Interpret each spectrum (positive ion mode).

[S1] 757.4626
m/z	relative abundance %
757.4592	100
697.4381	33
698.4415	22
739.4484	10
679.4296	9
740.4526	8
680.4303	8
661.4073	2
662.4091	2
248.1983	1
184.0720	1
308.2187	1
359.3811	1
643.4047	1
Best ion formula, uncertain: C42H65N2O10+. A better scan would help confirm this. Estimated probability 0.86. Retention time: 8.0 min.
Fragment ions: 661.4073 C41H57O7+; 679.4296 C40H59N2O7+; 680.4303 C37H62NO10+; 697.4381 C40H61N2O8+; 739.4484 C42H63N2O9+; 757.4592 C42H65N2O10+ precursor

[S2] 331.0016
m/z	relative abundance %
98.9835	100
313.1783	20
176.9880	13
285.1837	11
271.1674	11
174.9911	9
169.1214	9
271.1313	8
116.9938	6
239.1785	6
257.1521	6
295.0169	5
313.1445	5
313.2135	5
No confident formula. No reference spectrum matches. Retention time: 8.2 min.

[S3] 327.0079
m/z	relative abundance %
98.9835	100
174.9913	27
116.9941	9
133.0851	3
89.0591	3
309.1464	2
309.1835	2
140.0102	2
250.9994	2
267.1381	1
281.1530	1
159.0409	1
Best ion formula, uncertain: C9H19Cl3O4P+. Likely class: Organic phosphoric acids and derivatives. Estimated probability 0.88. Retention time: 8.2 min.
Candidates for C9H18Cl3O4P [M+H]+, with the chance of each: Tris(1-chloro-2-propyl)phosphate, CC(CCl)OP(=O)(OC(C)CCl)OC(C)CCl, p=0.30; Tris(2-chloropropyl) phosphate, CC(Cl)COP(=O)(OCC(C)Cl)OCC(C)Cl, p=0.04; not listed, p=0.66

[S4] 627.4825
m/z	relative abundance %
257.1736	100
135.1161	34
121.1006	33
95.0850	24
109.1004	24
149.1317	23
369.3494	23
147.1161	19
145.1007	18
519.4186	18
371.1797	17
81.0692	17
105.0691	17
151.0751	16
Ion C36H67O8+, likely [M+H]+ of C36H66O8; structure open. A better scan would help confirm this. Estimated probability 0.78. Retention time: 8.2 min.
Fragment ions: 81.0692 C6H9+; 95.0850 C7H11+; 105.0691 C8H9+; 109.1004 C8H13+; 121.1006 C9H13+; 135.1161 C10H15+; 145.1007 C11H13+; 147.1161 C11H15+; 149.1317 C11H17+; 151.0751 C9H11O2+; 257.1736 C14H25O4+

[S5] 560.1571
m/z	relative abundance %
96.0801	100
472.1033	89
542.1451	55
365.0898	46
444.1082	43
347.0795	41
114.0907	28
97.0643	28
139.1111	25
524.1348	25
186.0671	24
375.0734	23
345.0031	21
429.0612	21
Mass differences fit H2O to 542.1451, 2 H2O to 524.1348. Low-mass fragments fit 139.1111 C9H15O+, 114.0907 C6H12NO+, 97.0643 C6H9O+, 96.0801 C6H10N+. Tentative formulas, best first: C30H27ClN3O6+ 0.09. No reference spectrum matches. Retention time: 8.3 min.

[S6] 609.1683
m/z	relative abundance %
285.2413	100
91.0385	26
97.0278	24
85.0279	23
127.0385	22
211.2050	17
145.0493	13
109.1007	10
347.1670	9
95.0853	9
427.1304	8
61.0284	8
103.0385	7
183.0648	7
Low-mass fragments fit 127.0385 C6H7O3+, 109.1007 C8H13+, 103.0385 C4H7O3+, 97.0278 C5H5O2+, 95.0853 C7H11+, 91.0385 C3H7O3+, 85.0279 C4H5O2+, 61.0284 C2H5O2+. No confident formula. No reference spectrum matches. Retention time: 8.4 min.

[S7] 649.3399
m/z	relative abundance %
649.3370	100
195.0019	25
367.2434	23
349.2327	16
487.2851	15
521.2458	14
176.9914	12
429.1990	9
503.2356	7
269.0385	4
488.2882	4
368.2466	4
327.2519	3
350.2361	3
Best ion formula, uncertain: C29H54NaO14+. A better scan would help confirm this. Retention time: 8.4 min.

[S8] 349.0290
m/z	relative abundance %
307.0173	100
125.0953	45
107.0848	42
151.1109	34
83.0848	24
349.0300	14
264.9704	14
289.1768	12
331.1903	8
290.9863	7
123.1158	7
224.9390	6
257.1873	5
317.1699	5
Mass differences fit C2H2O to 307.0173. Tentative formulas, best first: C10H15NaO10P+ 0.50; C14H14BrN4O2+ 0.30. If right, neutral C10H15O10P, [M+Na]+. Under C10H15NaO10P+: peaks explained: 307.0173 C8H13NaO9P+, 290.9863 C7H9NaO9P+, 264.9704 C5H7NaO9P+, 224.9390 C2H3NaO9P+, 125.0953 C8H13O+, 107.0848 C8H11+, 83.0848 C6H11+. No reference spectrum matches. Retention time: 8.4 min.

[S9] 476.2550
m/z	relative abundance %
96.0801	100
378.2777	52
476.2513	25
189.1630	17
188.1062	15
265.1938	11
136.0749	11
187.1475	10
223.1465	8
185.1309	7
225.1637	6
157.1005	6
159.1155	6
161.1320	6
Low-mass fragments fit 161.1320 C12H17+, 159.1155 C12H15+, 157.1005 C12H13+, 136.0749 C8H10NO+, 96.0801 C6H10N+. Tentative formulas, best first: C26H39NO5P+ 0.26. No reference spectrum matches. Retention time: 8.4 min.

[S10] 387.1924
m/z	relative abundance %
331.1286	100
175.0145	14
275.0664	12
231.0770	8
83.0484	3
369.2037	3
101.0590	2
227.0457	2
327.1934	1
Best ion formula, uncertain: C21H27N2O5+. A better scan would help confirm this. Retention time: 8.4 min.

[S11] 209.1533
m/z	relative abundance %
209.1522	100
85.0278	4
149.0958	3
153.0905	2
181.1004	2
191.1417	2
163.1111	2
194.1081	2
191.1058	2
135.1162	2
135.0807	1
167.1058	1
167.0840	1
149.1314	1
Ion C13H21O2+, likely [M+H]+ of C13H20O2; structure open. Estimated probability 0.81. Retention time: 8.5 min.
Fragment ions: 85.0278 C4H5O2+; 135.1162 C10H15+; 149.0958 C10H13O+; 149.1314 C11H17+; 153.0905 C9H13O2+; 163.1111 C11H15O+; 167.1058 C10H15O2+; 191.1417 C13H19O+; 209.1522 C13H21O2+ precursor

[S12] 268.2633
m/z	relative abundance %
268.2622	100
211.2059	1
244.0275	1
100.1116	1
Composition C17H34NO+; not identified further. A better scan would help confirm this. Retention time: 8.5 min.

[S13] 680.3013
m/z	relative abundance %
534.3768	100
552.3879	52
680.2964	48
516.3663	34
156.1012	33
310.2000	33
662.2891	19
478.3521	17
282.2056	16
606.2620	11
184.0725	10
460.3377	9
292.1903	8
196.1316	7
Mass differences fit H2O to 662.2891. Low-mass fragments fit 156.1012 C8H14NO2+. No confident formula. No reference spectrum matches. Retention time: 8.6 min.

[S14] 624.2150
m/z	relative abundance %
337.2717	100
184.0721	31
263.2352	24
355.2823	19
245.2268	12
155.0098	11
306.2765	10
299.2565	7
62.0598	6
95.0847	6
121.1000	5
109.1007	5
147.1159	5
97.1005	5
Low-mass fragments fit 121.1000 C9H13+, 109.1007 C8H13+, 95.0847 C7H11+, 62.0598 C2H8NO+. No confident formula. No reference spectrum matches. Retention time: 8.6 min.

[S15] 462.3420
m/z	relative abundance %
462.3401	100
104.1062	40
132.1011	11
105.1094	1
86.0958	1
[M+H]+ of C24H47NO7; a weak lead is LDGCC 14:0, CCCCCCCCCCCCCC(=O)OCC(O)COC(OCC[N+](C)(C)C)C(=O)[O-] or something close to it. Estimated probability 0.63. Retention time: 8.6 min.
Candidates for C24H47NO7 [M+H]+, with the chance of each: LDGCC 14:0, CCCCCCCCCCCCCC(=O)OCC(O)COC(OCC[N+](C)(C)C)C(=O)[O-], p=0.63; not listed, p=0.37
Fragment ions: 104.1062 C5H14NO+; 132.1011 C6H14NO2+; 462.3401 C24H48NO7+ precursor

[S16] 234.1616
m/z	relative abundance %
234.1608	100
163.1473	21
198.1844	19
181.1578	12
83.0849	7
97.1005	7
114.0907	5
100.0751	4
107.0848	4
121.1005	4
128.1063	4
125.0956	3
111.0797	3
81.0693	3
Best ion formula, uncertain: C12H25ClNO+. Estimated probability 0.79. Retention time: 8.7 min.
Fragment ions: 81.0693 C6H9+; 83.0849 C6H11+; 97.1005 C7H13+; 100.0751 C5H10NO+; 107.0848 C8H11+; 111.0797 C7H11O+; 114.0907 C6H12NO+; 121.1005 C9H13+; 125.0956 C8H13O+; 128.1063 C7H14NO+; 198.1844 C12H24NO+; 234.1608 C12H25ClNO+ precursor

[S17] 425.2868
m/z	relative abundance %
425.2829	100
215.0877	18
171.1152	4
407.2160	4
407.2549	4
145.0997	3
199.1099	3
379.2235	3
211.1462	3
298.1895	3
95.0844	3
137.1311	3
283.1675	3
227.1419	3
Ion C22H42NaO6+, likely [M+Na]+ of C22H42O6; structure open. A better scan would help confirm this. Estimated probability 0.70. Retention time: 8.7 min.
Fragment ions: 95.0844 C7H11+; 137.1311 C10H17+; 145.0997 C11H13+; 171.1152 C13H15+; 199.1099 C14H15O+; 211.1462 C16H19+; 215.0877 C8H16NaO5+; 227.1419 C16H19O+; 425.2829 C22H42NaO6+ precursor

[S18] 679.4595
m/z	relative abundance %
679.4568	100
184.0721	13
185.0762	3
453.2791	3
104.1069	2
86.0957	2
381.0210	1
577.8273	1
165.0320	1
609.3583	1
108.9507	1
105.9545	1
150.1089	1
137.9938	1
Low-mass fragments fit 104.1069 C5H14NO+, 86.0957 C5H12N+. Possible markers: 104.1069 (choline). No confident formula. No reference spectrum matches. Retention time: 8.7 min.

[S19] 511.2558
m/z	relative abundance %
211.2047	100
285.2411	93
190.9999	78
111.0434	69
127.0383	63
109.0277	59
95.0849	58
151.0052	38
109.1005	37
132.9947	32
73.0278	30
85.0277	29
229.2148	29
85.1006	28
Tentatively the lipid SQMG 14:0 (C23H44O11S, [M+H-H2O]+). Estimated probability 0.51. Retention time: 8.8 min.
Fragment ions: 73.0278 C3H5O2+; 85.0277 C4H5O2+; 85.1006 C6H13+; 95.0849 C7H11+; 109.0277 C6H5O2+; 109.1005 C8H13+; 111.0434 C6H7O2+; 127.0383 C6H7O3+; 132.9947 C4H5O3S+; 151.0052 C4H7O4S+; 190.9999 C6H7O5S+; 211.2047 C14H27O+; 229.2148 C14H29O2+; 285.2411 C17H33O3+

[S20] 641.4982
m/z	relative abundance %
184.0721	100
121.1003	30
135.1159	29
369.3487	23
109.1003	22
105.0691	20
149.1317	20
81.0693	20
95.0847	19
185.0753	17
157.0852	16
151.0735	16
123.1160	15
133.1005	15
Low-mass fragments fit 157.0852 C8H13O3+, 149.1317 C11H17+, 135.1159 C10H15+, 133.1005 C10H13+, 123.1160 C9H15+, 121.1003 C9H13+, 109.1003 C8H13+, 105.0691 C8H9+, 95.0847 C7H11+, 81.0693 C6H9+. No confident formula. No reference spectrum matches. Retention time: 8.8 min.

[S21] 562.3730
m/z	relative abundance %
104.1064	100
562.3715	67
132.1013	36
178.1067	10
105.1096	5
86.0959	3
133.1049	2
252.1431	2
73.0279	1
[M+H]+ of C32H51NO7; a weak lead is LDGCC 22:6, CCC=CCC=CCC=CCC=CCC=CCC=CCCC(=O)OCC(O)COC(OCC[N+](C)(C)C)C(=O)[O-] or something close to it. Estimated probability 0.66. Retention time: 8.8 min.
Candidates for C32H51NO7 [M+H]+, with the chance of each: LDGCC 22:6, CCC=CCC=CCC=CCC=CCC=CCC=CCCC(=O)OCC(O)COC(OCC[N+](C)(C)C)C(=O)[O-], p=0.66; CCC=CCC=CCC=CCC=CCC=CCC=CCCC(=O)OC(CO)COC(OCC[N+](C)(C)C)C(=O)[O-] (in silico), p=0.03; not listed, p=0.31
Fragment ions: 104.1064 C5H14NO+; 132.1013 C6H14NO2+; 178.1067 C7H16NO4+; 562.3715 C32H52NO7+ precursor

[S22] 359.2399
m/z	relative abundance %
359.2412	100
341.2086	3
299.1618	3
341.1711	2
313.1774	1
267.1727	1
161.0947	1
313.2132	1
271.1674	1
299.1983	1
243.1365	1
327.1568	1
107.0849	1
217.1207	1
Low-mass fragments fit 107.0849 C8H11+. No confident formula. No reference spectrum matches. Retention time: 8.9 min.

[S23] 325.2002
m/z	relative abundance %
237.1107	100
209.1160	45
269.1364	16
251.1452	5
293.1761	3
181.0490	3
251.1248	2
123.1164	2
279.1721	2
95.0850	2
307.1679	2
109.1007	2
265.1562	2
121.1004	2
Best ion formula, uncertain: C18H29O5+. A better scan would help confirm this. Estimated probability 0.75. Retention time: 9.1 min.
Candidates for C18H28O5 [M+H]+, with the chance of each: CC(=O)OCC12C(OC(C)=O)CCC(C)(C)C1CCCC21CO1, p=0.09; Hymeglusin, CC(=CC(=O)O)C=C(C)CC(C)CCCCC1OC(=O)C1CO, p=0.05; not listed, p=0.86
Fragment ions: 209.1160 C12H17O3+; 237.1107 C13H17O4+; 269.1364 C14H21O5+

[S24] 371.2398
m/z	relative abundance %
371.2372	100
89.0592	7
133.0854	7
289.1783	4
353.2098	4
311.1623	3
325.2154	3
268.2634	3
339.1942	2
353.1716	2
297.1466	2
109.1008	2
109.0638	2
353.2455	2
Best ion formula, uncertain: C18H36NaO6+. Retention time: 9.1 min.

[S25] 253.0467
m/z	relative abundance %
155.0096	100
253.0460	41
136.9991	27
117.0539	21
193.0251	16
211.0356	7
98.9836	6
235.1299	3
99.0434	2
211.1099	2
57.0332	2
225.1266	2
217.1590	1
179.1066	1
Mass differences fit C2H4O2 to 193.0251. Tentative formulas, best first: C8H14O7P+ 0.62; C13H10NaO4+ 0.27. If right, neutral C8H13O7P, [M+H]+. Under C8H14O7P+: main product ions: 211.0356 C6H12O6P+, 193.0251 C6H10O5P+, 155.0096 C3H8O5P+, 136.9991 C3H6O4P+, 117.0539 C5H9O3+, 98.9836 H4O4P+. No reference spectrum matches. Retention time: 9.1 min.

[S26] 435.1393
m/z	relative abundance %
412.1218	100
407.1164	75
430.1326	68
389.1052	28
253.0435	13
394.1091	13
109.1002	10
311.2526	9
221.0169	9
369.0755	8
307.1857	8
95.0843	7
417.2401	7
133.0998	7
Low-mass fragments fit 133.0998 C10H13+, 109.1002 C8H13+. No confident formula. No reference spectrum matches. Retention time: 9.2 min.

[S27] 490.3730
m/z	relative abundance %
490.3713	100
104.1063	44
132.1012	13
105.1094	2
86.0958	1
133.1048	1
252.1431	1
[M+H]+ of C26H51NO7; probably LDGCC 16:0, CCCCCCCCCCCCCCCC(=O)OCC(O)COC(OCC[N+](C)(C)C)C(=O)[O-] or a near isomer. Estimated probability 0.84. Retention time: 9.2 min.
Candidates for C26H51NO7 [M+H]+, with the chance of each: LDGCC 16:0, CCCCCCCCCCCCCCCC(=O)OCC(O)COC(OCC[N+](C)(C)C)C(=O)[O-], p=0.84; not listed, p=0.16
Fragment ions: 104.1063 C5H14NO+; 132.1012 C6H14NO2+; 490.3713 C26H52NO7+ precursor

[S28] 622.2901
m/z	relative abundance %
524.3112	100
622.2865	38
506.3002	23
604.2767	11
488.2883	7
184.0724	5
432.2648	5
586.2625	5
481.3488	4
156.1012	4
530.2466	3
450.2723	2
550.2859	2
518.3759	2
Mass differences fit H2O to 604.2767, H3PO4 to 524.3112. No confident formula. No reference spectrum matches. Retention time: 9.3 min.

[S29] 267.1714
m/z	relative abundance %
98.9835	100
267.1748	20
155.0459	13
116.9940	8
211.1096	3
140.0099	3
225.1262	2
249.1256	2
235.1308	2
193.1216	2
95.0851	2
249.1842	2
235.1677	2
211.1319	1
Likely Tributyl phosphate, CCCCOP(=O)(OCCCC)OCCCC (C12H27O4P, [M+H]+). Estimated probability 0.80. Retention time: 9.3 min.
Candidates for C12H27O4P [M+H]+, with the chance of each: Tributyl phosphate, CCCCOP(=O)(OCCCC)OCCCC, p=0.80; Triisobutyl phosphate, CC(C)COP(=O)(OCC(C)C)OCC(C)C, p=0.04; not listed, p=0.16
Fragment ions: 98.9835 H4O4P+; 155.0459 C4H12O4P+

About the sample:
Source given for the study: environmental samples
Instrument: LTQ Orbitrap Elite
Material: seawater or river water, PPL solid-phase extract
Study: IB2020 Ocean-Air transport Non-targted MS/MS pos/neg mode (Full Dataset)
